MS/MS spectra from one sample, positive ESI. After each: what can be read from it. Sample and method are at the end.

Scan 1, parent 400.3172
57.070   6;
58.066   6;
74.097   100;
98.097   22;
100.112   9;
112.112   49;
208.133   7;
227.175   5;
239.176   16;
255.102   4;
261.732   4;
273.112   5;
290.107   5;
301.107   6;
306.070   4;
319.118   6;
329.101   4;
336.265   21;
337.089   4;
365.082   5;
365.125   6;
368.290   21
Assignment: By mass alone: 112.112 C7H14N+, 100.112 C6H14N+, 98.097 C6H12N+, 74.097 C4H12N+, 58.066 C3H8N+, 57.070 C4H9+. Ranked ion formulas (unconfirmed): C21H42N3O4+ 0.37. It comes off at 162 s.

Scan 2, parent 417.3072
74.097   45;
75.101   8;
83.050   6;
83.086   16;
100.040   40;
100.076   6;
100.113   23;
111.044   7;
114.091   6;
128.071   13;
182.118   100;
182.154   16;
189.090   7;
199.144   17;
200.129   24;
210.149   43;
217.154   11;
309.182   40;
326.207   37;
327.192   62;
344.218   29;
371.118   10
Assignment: By mass alone: 128.071 C6H10NO2+, 111.044 C6H7O2+, 100.113 C6H14N+, 100.076 C5H10NO+, 100.040 C4H6NO2+, 83.086 C6H11+, 83.050 C5H7O+, 74.097 C4H12N+. It comes off at 164 s.

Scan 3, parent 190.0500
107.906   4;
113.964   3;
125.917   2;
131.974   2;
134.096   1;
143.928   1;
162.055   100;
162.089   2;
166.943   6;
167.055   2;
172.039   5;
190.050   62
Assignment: Tentatively Kynurenic acid, O=C(O)c1cc(=O)c2ccccc2[nH]1 (C10H7NO3, [M+H]+). (p = 0.52). It comes off at 159 s.
Peak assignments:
- 190.050: precursor
- 172.039: C10H6NO2+
- 162.055: C9H8NO2+
Chance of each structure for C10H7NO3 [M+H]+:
- Kynurenic acid, O=C(O)c1cc(=O)c2ccccc2[nH]1: 0.52
- 8-hydroxy-2-quinolinecarboxylic acid, O=C(O)c1ccc2cccc(O)c2n1: 0.06
- other: 0.42

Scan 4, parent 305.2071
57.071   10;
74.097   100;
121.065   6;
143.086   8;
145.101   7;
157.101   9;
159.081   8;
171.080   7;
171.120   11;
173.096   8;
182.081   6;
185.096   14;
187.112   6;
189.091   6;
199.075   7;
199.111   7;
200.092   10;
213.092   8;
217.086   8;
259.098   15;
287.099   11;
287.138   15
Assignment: By mass alone: 143.086 C11H11+, 74.097 C4H12N+. Ranked ion formulas (unconfirmed): C14H29N2O5+ 0.10. It comes off at 153 s.

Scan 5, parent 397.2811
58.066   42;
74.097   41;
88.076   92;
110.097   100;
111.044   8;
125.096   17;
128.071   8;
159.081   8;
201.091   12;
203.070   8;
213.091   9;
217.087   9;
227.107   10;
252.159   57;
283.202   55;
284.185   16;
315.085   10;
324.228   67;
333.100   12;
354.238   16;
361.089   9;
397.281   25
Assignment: By mass alone: 159.081 C11H11O+, 128.071 C6H10NO2+, 125.096 C8H13O+, 111.044 C6H7O2+, 110.097 C7H12N+, 88.076 C4H10NO+, 74.097 C4H12N+. It comes off at 162 s.

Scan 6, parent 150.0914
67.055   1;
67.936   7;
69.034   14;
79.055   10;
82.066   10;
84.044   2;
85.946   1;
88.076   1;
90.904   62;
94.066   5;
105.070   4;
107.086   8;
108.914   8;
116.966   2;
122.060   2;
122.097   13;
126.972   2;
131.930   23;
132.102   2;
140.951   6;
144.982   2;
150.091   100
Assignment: Best ion formula, uncertain: C9H12NO+. It comes off at 164 s.

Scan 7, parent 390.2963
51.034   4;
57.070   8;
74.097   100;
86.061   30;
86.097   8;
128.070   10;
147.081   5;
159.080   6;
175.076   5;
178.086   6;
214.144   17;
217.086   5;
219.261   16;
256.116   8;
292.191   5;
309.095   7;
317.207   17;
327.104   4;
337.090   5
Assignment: Best ion formula, uncertain: C19H40N3O5+. This ion alone may not settle the call. (p = 0.79). It comes off at 150 s.
Peak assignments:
- 214.144: C11H20NO3+
- 178.086: C10H12NO2+
- 175.076: C11H11O2+
- 159.080: C11H11O+
- 147.081: C10H11O+
- 128.070: C6H10NO2+
- 86.097: C5H12N+
- 86.061: C4H8NO+
- 74.097: C4H12N+
- 57.070: C4H9+

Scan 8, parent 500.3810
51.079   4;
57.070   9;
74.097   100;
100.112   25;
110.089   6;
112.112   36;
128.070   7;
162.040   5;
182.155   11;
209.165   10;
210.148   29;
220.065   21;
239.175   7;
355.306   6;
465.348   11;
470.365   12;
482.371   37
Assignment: Losses from the precursor: H2O to 482.371. By mass alone: 112.112 C7H14N+, 100.112 C6H14N+, 74.097 C4H12N+, 57.070 C4H9+. It comes off at 154 s.

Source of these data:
Source given for the study: environmental samples
MS platform: Q Exactive
Study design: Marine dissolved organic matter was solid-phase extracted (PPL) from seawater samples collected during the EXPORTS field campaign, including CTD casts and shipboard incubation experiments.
Sample: material: seawater dissolved organic matter (PPL extract); method: LC-MS/MS positive mode, Q Exactive; setting: shipboard incubation experiment
Data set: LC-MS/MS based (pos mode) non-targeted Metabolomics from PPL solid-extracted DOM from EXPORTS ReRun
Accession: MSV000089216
